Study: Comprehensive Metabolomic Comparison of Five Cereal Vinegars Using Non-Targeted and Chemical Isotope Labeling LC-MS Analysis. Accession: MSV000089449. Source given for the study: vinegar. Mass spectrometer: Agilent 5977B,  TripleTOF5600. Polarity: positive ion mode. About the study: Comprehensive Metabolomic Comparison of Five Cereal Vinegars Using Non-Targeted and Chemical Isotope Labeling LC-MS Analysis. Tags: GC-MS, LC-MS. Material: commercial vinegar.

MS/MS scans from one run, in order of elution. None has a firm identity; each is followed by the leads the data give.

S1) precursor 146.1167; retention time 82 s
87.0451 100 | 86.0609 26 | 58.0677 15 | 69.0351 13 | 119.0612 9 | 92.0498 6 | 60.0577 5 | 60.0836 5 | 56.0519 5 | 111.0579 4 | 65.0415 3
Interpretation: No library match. Formula candidates: C7H16NO2+ (37% of fragment height). Small ions: 87.0451 C4H7O2+, 86.0609 C4H8NO+.

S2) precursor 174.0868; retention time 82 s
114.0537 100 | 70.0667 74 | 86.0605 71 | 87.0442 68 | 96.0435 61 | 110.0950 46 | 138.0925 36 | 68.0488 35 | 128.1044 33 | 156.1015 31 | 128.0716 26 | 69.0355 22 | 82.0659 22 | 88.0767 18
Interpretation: Best ion formula, uncertain: C6H12N3O3+.

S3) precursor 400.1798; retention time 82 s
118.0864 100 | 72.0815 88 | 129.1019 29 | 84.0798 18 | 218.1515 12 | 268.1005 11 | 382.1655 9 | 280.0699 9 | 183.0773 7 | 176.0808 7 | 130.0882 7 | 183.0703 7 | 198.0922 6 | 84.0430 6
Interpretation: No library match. No formula scored well. Small ions: 118.0864 C5H12NO2+, 84.0798 C5H10N+, 72.0815 C4H10N+. Often a marker: 84.0798 (lysine or pipecolate immonium); isomers are possible.

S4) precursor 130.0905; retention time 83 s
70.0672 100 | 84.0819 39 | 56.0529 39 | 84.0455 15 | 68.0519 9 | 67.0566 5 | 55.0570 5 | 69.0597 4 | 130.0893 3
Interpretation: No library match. No formula scored well.

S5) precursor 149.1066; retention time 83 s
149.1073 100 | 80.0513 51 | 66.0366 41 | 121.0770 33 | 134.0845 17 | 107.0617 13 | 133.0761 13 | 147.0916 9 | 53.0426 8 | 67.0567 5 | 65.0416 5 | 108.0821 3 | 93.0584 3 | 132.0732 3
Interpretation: Best ion formula, uncertain: C9H13N2+. The call may need more than this one scan.

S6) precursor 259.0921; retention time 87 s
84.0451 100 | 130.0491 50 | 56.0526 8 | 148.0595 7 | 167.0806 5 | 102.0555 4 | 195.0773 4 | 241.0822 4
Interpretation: Tentatively Glu-glu, NC(CCC(=O)O)C(=O)NC(CCC(=O)O)C(=O)O or a related isomer (C10H16N2O7, [M+H-H2O]+). Class: Carboxylic acids and derivatives.
Chance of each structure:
Glu-glu, NC(CCC(=O)O)C(=O)NC(CCC(=O)O)C(=O)O as [M+H-H2O]+: 52%
PyroGlu-Glu, O=C(O)CCC(NC(=O)C1CCC(=O)N1)C(=O)O as [M+H]+: 17%
.gamma.-Glutamyl-L-glutamic Acid, NC(CCC(=O)NC(CCC(=O)O)C(=O)O)C(=O)O as [M+H-H2O]+: 8%
something else: 23%
Assigned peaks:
84.0451 C4H6NO+
102.0555 C4H8NO2+
130.0491 C5H8NO3+
148.0595 C5H10NO4+
167.0806 C8H11N2O2+ (loss of C2H4O4)

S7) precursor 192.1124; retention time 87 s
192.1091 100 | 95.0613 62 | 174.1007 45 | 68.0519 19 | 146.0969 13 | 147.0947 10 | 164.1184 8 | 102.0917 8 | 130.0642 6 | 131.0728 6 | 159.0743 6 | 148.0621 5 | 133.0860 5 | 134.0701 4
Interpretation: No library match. No formula scored well. Precursor loses CO to 164.1184. Small ions: 146.0969 C10H12N+, 95.0613 C5H7N2+.

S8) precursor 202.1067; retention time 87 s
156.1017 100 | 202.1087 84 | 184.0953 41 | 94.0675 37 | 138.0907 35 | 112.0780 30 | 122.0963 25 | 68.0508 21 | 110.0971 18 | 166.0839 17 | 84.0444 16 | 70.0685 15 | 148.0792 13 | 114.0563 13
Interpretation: Best ion formula, uncertain: C9H16NO4+. The call may need more than this one scan.
Assigned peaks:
84.0444 C4H6NO+
110.0971 C7H12N+ (loss of C2H4O4)
122.0963 C8H12N+ (loss of CH4O4)
138.0907 C8H12NO+ (loss of CH2O2 + H2O)
156.1017 C8H14NO2+ (loss of CH2O2)
202.1087 C9H16NO4+ (precursor)

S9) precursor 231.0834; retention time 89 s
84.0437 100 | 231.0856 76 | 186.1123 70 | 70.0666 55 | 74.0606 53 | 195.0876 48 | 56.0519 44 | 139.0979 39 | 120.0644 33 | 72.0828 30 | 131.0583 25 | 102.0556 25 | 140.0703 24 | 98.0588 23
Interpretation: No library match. No formula scored well.

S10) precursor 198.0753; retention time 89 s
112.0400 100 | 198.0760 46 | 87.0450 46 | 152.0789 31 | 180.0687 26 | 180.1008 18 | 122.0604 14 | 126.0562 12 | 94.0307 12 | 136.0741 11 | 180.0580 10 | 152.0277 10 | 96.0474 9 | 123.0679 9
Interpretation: C9H12NO4+; most likely C9H11NO4 as [M+H]+. No structure assigned.
Chance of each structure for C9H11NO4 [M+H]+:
CC(O)C1C(=O)N2C(C(=O)O)=CCC12: 20%
alapyridaine, CC(C(=O)[O-])[n+]1cc(O)ccc1CO: 6%
CC(O)OC(=O)C1=CCC2CC(=O)N12: 4%
something else: 70%
Assigned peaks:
87.0450 C4H7O2+
112.0400 C5H6NO2+ (loss of C4H6O2)
122.0604 C7H8NO+ (loss of C2H4O3)
198.0760 C9H12NO4+ (precursor)

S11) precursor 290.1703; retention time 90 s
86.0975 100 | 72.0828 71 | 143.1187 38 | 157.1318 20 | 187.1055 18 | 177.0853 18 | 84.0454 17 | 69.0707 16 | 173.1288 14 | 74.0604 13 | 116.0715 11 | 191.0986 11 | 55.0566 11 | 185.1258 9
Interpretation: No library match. No formula scored well. Small ions: 143.1187 C7H15N2O+, 116.0715 C5H10NO2+, 86.0975 C5H12N+, 84.0454 C4H6NO+, 74.0604 C3H8NO+, 69.0707 C5H9+. Often a marker: 86.0975 (leucine or isoleucine immonium), 84.0454 (glutamate or glutamine fragment); isomers are possible.

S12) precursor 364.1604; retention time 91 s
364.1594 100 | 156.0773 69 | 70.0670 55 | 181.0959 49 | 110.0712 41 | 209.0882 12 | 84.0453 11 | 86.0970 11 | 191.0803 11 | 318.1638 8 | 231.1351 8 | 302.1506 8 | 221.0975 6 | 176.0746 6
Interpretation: C16H22N5O5+; most likely C16H21N5O5 as [M+H]+. No structure assigned. Class: Polypeptides.
Chance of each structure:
O=C1CCC(C(=O)N2CCCC2C(=O)NC(Cc2cnc[nH]2)C(=O)O)N1 as [M+H]+ (in silico): 17%
NC(CCC(=O)O)C(=O)N1CCCC1C(=O)NC(Cc1cnc[nH]1)C(=O)O as [M+H-H2O]+: 8%
O=C1CCC(C(=O)NC(CC2C=NC=N2)C(=O)N2CCCC2C(=O)O)N1 as [M+H]+: 3%
something else: 72%
Assigned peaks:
84.0453 C4H6NO+
86.0970 C5H12N+
110.0712 C5H8N3+
156.0773 C6H10N3O2+
209.0882 C5H13N4O5+
231.1351 C10H19N2O4+
364.1594 C16H22N5O5+ (precursor)

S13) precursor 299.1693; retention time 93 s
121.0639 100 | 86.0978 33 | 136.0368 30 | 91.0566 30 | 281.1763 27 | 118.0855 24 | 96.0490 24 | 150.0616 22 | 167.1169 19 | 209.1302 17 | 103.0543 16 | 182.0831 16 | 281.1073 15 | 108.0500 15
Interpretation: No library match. No formula scored well. Small ions: 118.0855 C5H12NO2+.

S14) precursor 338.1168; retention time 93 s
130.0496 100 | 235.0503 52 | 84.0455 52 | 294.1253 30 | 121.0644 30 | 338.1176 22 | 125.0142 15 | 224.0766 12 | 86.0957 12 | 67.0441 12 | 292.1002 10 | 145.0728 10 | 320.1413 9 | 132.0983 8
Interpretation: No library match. No formula scored well. Small ions: 130.0496 C5H8NO3+, 86.0957 C5H12N+, 84.0455 C4H6NO+. Often a marker: 84.0455 (glutamate or glutamine fragment); isomers are possible.

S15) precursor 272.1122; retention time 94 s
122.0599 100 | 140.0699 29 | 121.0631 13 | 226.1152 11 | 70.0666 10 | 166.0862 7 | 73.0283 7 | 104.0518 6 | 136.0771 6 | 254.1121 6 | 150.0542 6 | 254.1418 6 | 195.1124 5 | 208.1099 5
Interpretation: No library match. No formula scored well. Precursor loses C5H8O4 to 140.0699. Small ions: 73.0283 C3H5O2+.

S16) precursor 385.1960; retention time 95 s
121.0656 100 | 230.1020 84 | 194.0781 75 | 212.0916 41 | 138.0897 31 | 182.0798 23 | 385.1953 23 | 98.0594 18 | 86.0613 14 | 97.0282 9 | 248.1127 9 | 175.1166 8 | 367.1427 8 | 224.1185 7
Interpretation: Best ion formula, uncertain: C18H29N2O7+.
Chance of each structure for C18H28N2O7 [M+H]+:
NCCc1ccc(OC(=O)CCCNCC(=O)C(O)C(O)C(O)CO)cc1 (in silico): 9%
O=C(CCCNCC1(O)OC(CO)C(O)C1O)NCCc1ccc(O)cc1 (in silico): 3%
something else: 88%
Assigned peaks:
97.0282 C5H5O2+
98.0594 C5H8NO+
121.0656 C8H9O+
212.0916 C10H14NO4+
230.1020 C10H16NO5+
248.1127 C10H18NO6+
385.1953 C18H29N2O7+ (precursor)

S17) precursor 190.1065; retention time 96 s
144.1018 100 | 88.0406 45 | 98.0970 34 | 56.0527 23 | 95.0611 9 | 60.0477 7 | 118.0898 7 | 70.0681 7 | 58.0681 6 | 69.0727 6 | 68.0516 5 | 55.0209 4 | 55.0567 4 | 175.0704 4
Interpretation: Composition C8H16NO4+; not identified further. Class: Carboxylic acids and derivatives. A better scan would help confirm this.
Assigned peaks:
98.0970 C6H12N+ (loss of C2H4O4)
144.1018 C7H14NO2+ (loss of CH2O2)

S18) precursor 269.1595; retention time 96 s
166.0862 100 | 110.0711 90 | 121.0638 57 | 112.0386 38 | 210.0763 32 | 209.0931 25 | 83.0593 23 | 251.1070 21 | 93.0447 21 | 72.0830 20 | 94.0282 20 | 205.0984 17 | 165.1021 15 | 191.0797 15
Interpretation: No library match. Formula candidates: C12H21N4O3+ (80% of fragment height). Top candidate: [M+H]+ of C12H20N4O3. Assuming C12H21N4O3+: fragment formulas: 209.0931 C10H13N2O3+, 205.0984 C11H13N2O2+, 166.0862 C9H12NO2+, 165.1021 C9H13N2O+, 112.0386 C5H6NO2+, 110.0711 C5H8N3+, 94.0282 C5H4NO+, 93.0447 C5H5N2+, 83.0593 C4H7N2+.

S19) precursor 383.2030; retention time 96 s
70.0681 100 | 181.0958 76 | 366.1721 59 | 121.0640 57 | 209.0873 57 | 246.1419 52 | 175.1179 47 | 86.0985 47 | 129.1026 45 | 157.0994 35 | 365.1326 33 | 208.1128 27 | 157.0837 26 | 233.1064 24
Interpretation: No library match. No formula scored well.

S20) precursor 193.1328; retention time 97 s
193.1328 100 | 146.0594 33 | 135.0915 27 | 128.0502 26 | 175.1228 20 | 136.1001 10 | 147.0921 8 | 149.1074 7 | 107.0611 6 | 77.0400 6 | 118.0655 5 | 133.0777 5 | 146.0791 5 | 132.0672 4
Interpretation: C11H17N2O+; most likely C11H16N2O as [M+H]+. No structure assigned.

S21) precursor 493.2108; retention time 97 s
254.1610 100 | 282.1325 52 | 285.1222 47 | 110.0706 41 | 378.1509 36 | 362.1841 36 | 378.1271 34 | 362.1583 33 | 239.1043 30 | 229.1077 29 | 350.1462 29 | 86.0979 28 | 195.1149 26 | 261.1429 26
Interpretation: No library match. No formula scored well.

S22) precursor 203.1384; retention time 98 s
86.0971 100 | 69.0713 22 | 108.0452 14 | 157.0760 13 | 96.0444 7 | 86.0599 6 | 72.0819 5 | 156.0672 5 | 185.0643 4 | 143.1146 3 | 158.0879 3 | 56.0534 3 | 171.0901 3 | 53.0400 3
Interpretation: Best ion formula, uncertain: C9H19N2O3+. The call may need more than this one scan.
Chance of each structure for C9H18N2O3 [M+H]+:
Ala-Ile, CCC(C)C(NC(=O)C(C)N)C(=O)O: 13%
something else: 87%
Assigned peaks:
72.0819 C4H10N+
86.0599 C4H8NO+
86.0971 C5H12N+
96.0444 C5H6NO+
108.0452 C6H6NO+ (loss of C3H13NO2)

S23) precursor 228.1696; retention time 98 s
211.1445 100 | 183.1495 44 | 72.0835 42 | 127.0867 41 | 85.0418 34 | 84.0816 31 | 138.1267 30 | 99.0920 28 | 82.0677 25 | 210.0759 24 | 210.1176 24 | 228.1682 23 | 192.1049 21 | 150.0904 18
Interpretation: Best ion formula, uncertain: C11H22N3O2+.
Assigned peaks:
84.0816 C5H10N+
99.0920 C5H11N2+
127.0867 C6H11N2O+
138.1267 C9H16N+ (loss of C2H6N2O2)
150.0904 C9H12NO+ (loss of C2H10N2O)
183.1495 C10H19N2O+ (loss of CH3NO)
211.1445 C11H19N2O2+ (loss of NH3)
228.1682 C11H22N3O2+ (precursor)

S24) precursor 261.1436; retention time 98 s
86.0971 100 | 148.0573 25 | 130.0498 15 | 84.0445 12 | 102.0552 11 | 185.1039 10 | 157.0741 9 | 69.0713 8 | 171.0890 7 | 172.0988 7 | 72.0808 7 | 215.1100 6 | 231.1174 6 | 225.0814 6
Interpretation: Tentatively Leu-Glu, CC(C)CC(N)C(=O)NC(CCC(=O)O)C(=O)O or a related isomer (C11H20N2O5, [M+H]+). Class: Carboxylic acids and derivatives.
Chance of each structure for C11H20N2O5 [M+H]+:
Isoleucylglutamate, CCC(C)C(N)C(=O)NC(CCC(=O)O)C(=O)O: 20%
Leu-Glu, CC(C)CC(N)C(=O)NC(CCC(=O)O)C(=O)O: 4%
something else: 76%
Assigned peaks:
72.0808 C4H10N+
84.0445 C4H6NO+
86.0971 C5H12N+
102.0552 C4H8NO2+
130.0498 C5H8NO3+

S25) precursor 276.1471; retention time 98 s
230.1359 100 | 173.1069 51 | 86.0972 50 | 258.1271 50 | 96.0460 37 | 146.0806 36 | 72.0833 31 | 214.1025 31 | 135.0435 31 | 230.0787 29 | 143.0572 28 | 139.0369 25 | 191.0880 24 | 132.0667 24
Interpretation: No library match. No formula scored well. Small ions: 86.0972 C5H12N+. Often a marker: 86.0972 (leucine or isoleucine immonium); isomers are possible.

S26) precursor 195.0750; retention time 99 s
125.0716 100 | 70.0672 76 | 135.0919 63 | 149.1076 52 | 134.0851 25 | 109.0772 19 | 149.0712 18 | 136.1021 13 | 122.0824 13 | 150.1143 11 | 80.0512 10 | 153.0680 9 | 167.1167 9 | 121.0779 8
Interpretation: Best ion formula, uncertain: C9H11N2O3+. This ion alone may not settle the call.
Assigned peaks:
109.0772 C6H9N2+ (loss of C3H2O3)
125.0716 C6H9N2O+ (loss of C3H2O2)
149.0712 C8H9N2O+ (loss of CH2O2)

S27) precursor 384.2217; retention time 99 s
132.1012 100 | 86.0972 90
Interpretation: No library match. Formula candidates: C20H34NO4S+ (82% of fragment height). Small ions: 86.0972 C5H12N+. Often a marker: 86.0972 (leucine or isoleucine immonium); isomers are possible.

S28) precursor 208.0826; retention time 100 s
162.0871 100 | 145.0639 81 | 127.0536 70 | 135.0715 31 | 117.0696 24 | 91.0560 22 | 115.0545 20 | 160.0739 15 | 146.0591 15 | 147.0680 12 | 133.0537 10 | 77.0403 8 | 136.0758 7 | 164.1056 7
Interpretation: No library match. No formula scored well. Small ions: 117.0696 C9H9+.

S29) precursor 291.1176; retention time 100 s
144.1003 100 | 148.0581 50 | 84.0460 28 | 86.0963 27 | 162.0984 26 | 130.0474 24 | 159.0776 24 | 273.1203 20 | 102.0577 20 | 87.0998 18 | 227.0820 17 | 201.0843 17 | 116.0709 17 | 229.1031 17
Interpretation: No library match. No formula scored well. Precursor loses C5H8O4 to 159.0776. Small ions: 116.0709 C5H10NO2+, 86.0963 C5H12N+. Often a marker: 86.0963 (leucine or isoleucine immonium); isomers are possible.
